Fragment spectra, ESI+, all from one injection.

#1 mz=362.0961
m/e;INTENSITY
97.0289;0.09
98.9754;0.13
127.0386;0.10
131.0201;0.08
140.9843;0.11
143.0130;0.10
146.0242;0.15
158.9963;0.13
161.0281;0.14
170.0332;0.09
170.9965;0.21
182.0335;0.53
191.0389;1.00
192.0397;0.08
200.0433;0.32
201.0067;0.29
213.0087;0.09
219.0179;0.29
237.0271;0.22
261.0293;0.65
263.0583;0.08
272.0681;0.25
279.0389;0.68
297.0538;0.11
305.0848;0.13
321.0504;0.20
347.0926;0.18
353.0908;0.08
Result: Mass differences fit C6H10O5 to 200.0433, C6H12O6 to 182.0335. Small ions: 97.0289 C5H5O2+. Retention time: 0.2 min.

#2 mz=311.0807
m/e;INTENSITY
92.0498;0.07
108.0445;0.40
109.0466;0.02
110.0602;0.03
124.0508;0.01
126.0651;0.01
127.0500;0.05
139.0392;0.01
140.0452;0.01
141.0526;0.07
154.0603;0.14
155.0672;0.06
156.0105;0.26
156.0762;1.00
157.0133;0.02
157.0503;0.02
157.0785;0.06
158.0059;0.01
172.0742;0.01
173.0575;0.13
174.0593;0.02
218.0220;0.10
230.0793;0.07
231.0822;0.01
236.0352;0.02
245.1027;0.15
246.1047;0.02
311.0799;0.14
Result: Likely Sulfadimethoxine, COc1cc(NS(=O)(=O)c2ccc(N)cc2)nc(OC)n1 (C12H14N4O4S, [M+H]+). (p = 0.78). Retention time: 3.9 min.
Possible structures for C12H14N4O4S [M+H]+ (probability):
0.78 Sulfadimethoxine, COc1cc(NS(=O)(=O)c2ccc(N)cc2)nc(OC)n1
0.09 sulphamoprine, COc1cc(OC)nc(NS(=O)(=O)c2ccc(N)cc2)n1
0.05 Sulfadoxine, COc1ncnc(NS(=O)(=O)c2ccc(N)cc2)c1OC
0.08 not listed
Peak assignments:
m/z 92.0498 C6H6N+
m/z 108.0445 C6H6NO+
m/z 127.0500 C5H7N2O2+ (C7H8N2O2S lost)
m/z 154.0603 C6H8N3O2+ (C6H7NO2S lost)
m/z 156.0105 C6H6NO2S+ (C6H9N3O2 lost)
m/z 156.0762 C6H10N3O2+ (C6H5NO2S lost)
m/z 173.0575 C9H7N3O+•
m/z 218.0220 C6H8N3O4S+ (C6H7N lost)
m/z 245.1027 C12H13N4O2+ (H2O2S lost)
m/z 311.0799 precursor

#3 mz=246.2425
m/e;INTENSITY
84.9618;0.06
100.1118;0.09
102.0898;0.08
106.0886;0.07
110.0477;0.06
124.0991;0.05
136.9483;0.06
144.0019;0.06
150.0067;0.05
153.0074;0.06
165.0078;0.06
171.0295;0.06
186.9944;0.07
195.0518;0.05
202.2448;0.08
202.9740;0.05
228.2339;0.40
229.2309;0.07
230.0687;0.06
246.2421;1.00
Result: Tentative composition C14H32NO2+. Retention time: 4.6 min.

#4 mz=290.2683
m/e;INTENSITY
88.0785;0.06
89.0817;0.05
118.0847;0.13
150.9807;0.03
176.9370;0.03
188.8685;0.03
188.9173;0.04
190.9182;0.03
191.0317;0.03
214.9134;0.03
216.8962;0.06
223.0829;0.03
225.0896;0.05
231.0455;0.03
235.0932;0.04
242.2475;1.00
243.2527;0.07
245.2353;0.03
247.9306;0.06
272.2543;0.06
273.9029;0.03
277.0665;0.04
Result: Tentative composition C16H36NO3+. This scan alone may not settle the call. (p = 0.88). Retention time: 5.4 min.
Peak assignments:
m/z 242.2475 C15H32NO+ (CH4O2 lost)

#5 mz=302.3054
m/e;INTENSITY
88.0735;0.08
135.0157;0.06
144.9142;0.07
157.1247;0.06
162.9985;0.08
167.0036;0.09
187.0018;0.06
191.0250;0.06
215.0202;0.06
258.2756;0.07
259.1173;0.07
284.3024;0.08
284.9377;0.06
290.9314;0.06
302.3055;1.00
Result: Tentative composition C18H40NO2+. Retention time: 6.0 min.

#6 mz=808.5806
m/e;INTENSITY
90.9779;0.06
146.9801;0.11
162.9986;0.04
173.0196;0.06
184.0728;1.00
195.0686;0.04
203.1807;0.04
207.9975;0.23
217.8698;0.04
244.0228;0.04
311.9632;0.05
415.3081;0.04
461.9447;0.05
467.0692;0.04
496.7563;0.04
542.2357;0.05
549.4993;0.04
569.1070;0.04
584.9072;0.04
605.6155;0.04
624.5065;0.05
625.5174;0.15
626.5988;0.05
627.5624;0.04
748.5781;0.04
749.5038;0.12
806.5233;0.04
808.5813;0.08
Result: Tentative composition C44H84NNaO8P+. (p = 0.64). Retention time: 7.9 min.
Peak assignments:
m/z 207.9975 C3H8NNaO6P+
m/z 624.5065 C35H72NNaO4P+ (C9H12O4 lost)
m/z 808.5813 precursor

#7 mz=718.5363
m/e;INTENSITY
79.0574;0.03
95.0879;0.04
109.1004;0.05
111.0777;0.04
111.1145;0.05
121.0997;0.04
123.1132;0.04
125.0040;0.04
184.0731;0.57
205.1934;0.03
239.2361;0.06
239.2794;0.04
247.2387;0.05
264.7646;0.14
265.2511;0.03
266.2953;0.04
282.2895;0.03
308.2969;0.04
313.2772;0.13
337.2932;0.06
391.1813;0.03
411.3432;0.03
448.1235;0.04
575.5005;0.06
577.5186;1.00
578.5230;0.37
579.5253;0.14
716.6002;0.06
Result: Ion formula C39H77NO8P+; adduct and structure open. This scan alone may not settle the call. (p = 0.95). Retention time: 8.2 min.
Peak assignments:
m/z 109.1004 C8H13+
m/z 239.2361 C16H31O+
m/z 313.2772 C22H35N+•
m/z 575.5005 C37H67O4+ (C2H10NO4P lost)
m/z 577.5186 C37H69O4+ (C2H8NO4P lost)

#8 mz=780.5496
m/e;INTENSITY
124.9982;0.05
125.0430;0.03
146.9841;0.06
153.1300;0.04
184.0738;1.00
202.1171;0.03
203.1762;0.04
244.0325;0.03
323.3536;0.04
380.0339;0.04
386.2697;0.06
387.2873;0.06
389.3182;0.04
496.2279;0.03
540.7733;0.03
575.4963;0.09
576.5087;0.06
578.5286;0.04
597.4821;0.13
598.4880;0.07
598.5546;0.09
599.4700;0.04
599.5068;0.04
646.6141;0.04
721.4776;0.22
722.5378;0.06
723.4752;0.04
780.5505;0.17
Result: Ion C44H79NO8P+, likely [M+H]+ of C44H78NO8P; structure open. (p = 0.76). Retention time: 8.4 min.
Peak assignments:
m/z 146.9841 C4H4O4P+
m/z 386.2697 C24H36NO3+
m/z 387.2873 C25H39O3+
m/z 576.5087 C33H71NO4P+
m/z 598.5546 C40H72NO2+ (C4H7O6P lost)
m/z 721.4776 C41H70O8P+ (C3H9N lost)
m/z 780.5505 precursor

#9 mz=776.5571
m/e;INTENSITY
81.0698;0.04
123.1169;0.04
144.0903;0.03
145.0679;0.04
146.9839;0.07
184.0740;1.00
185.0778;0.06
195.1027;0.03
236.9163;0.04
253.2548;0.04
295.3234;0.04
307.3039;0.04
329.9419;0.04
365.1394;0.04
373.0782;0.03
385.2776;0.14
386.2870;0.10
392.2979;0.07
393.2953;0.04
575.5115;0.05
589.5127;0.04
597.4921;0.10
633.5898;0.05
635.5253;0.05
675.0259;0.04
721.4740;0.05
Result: Tentative composition C45H79NO7P+. (p = 0.63). Retention time: 8.4 min.
Peak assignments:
m/z 81.0698 C6H9+
m/z 146.9839 C4H4O4P+
m/z 385.2776 C28H35N+•

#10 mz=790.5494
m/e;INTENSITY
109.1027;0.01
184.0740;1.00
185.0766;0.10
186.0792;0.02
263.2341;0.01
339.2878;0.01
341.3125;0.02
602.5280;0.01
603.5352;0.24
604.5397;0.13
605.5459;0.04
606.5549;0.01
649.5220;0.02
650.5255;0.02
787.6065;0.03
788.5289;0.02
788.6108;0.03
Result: A weak lead: PS 36:2, C42H78NO10P, [M+H]+. The selected precursor is its M+2 isotope peak. (p = 0.51). Retention time: 8.7 min.

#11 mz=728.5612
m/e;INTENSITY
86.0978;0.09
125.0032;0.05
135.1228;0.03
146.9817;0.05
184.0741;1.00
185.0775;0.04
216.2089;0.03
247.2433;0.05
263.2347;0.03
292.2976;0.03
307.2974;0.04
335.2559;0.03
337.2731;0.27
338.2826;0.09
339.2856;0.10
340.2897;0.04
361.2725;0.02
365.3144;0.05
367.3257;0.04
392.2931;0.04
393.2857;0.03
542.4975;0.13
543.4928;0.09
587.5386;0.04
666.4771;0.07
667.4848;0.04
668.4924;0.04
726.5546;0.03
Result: Tentative composition C41H79NO7P+. Retention time: 8.8 min.
Peak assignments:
m/z 247.2433 C18H31+
m/z 337.2731 C21H37O3+
m/z 587.5386 C39H71O3+ (C2H8NO4P lost)

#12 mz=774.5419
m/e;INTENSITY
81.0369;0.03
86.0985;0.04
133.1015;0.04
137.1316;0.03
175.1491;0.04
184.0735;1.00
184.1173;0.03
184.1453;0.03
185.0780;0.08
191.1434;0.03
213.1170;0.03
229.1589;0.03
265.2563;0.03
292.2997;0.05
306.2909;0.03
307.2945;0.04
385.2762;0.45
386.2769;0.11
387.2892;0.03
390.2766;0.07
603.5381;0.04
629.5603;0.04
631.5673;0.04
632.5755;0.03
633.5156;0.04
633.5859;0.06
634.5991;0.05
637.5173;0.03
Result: Ion formula C45H77NO7P+; adduct and structure open. This scan alone may not settle the call. (p = 0.96). Retention time: 8.9 min.
Peak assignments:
m/z 292.2997 C20H38N+
m/z 385.2762 C28H35N+•
m/z 390.2766 C20H41NO4P+
m/z 631.5673 C41H75O4+ (C4H2NO3P lost)

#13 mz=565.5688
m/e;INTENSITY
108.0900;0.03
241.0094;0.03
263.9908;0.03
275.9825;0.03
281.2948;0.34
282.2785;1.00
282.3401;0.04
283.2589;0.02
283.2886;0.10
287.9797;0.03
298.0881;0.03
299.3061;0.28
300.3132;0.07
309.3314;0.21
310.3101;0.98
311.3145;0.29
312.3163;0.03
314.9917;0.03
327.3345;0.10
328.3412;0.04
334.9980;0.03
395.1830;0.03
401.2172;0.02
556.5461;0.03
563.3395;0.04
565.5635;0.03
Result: [M+H]+ of C36H72N2O2; probably N-[2-(hexadecanoylamino)ethyl]octadecanamide, CCCCCCCCCCCCCCCCCC(=O)NCCNC(=O)CCCCCCCCCCCCCCC or a near isomer. This scan alone may not settle the call. (p = 0.72). Retention time: 9.4 min.
Possible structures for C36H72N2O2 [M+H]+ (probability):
0.72 N-[2-(hexadecanoylamino)ethyl]octadecanamide, CCCCCCCCCCCCCCCCCC(=O)NCCNC(=O)CCCCCCCCCCCCCCC
0.28 not listed
Peak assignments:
m/z 281.2948 C18H37N2+
m/z 282.2785 C18H36NO+
m/z 299.3061 C18H39N2O+
m/z 310.3101 C20H40NO+
m/z 565.5635 precursor

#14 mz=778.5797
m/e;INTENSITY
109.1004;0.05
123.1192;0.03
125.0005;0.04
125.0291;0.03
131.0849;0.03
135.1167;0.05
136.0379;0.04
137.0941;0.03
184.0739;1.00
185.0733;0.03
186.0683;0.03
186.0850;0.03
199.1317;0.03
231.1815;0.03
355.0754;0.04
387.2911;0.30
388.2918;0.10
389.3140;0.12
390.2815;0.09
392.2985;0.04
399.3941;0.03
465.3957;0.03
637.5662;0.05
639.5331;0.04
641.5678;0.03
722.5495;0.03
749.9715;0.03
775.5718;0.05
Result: Small ions: 135.1167 C10H15+, 109.1004 C8H13+. Retention time: 9.4 min.

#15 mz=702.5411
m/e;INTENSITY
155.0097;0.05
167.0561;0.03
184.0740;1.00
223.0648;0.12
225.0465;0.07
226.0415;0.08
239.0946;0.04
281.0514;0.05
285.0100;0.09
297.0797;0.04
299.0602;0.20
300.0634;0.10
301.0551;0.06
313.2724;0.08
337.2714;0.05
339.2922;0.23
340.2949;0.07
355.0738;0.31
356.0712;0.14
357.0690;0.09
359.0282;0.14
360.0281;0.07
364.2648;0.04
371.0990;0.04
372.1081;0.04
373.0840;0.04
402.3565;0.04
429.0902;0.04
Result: Tentative composition C39H77NO7P+. Class: Glycerophospholipids. (p = 0.88). Retention time: 9.5 min.
Peak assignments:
m/z 155.0097 C3H8O5P+
m/z 313.2724 C19H37O3+
m/z 339.2922 C24H37N+•

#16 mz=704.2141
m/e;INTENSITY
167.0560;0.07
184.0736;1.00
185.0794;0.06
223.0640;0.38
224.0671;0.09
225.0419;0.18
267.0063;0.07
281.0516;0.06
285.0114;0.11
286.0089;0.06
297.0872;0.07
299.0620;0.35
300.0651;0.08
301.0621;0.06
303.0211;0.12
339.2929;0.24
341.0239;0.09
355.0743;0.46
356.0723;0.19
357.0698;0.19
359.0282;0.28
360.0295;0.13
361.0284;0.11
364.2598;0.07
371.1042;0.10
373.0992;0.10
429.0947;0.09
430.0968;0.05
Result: Reads as siloxane background ion. (p = 0.95). Retention time: 9.6 min.

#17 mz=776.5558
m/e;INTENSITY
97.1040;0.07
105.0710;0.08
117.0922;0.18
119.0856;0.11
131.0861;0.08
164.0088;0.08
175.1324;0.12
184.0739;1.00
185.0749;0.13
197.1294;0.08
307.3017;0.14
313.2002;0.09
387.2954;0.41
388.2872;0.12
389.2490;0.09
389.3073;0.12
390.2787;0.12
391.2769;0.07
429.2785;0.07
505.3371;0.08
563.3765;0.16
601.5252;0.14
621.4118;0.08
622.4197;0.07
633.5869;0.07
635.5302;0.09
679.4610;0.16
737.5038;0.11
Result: Ion formula C45H79NO7P+; adduct and structure open. Class: Glycerophospholipids. This scan alone may not settle the call. (p = 0.93). Retention time: 9.6 min.
Peak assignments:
m/z 119.0856 C9H11+
m/z 131.0861 C10H11+
m/z 175.1324 C9H19O3+
m/z 197.1294 C8H22O3P+
m/z 389.2490 C27H33O2+
m/z 622.4197 C35H61NO6P+ (C10H18O lost)

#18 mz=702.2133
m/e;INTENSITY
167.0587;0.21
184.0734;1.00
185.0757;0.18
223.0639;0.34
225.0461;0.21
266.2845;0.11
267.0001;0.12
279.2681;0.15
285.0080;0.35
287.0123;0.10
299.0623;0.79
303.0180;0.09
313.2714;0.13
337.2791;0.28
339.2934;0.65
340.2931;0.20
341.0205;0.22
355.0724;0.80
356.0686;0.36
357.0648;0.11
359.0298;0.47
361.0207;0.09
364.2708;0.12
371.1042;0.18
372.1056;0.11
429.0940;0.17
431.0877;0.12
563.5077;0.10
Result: Reads as siloxane background ion. (p = 0.95). Retention time: 9.6 min.

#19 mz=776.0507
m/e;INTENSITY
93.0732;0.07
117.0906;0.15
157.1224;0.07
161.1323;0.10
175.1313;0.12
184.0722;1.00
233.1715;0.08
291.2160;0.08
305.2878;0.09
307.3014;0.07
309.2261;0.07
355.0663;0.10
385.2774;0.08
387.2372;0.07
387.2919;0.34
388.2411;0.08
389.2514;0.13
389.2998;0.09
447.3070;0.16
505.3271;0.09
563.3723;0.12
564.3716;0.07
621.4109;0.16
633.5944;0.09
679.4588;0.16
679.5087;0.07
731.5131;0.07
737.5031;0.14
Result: Small ions: 161.1323 C12H17+, 157.1224 C9H17O2+. Retention time: 9.6 min.

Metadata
Instrument: maXis
Study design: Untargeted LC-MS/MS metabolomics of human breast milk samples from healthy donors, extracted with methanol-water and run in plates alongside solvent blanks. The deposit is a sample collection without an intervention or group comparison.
This injection: run type: blank; method: positive ESI, C18 RP-UPLC, maXis Impact, methanol blank
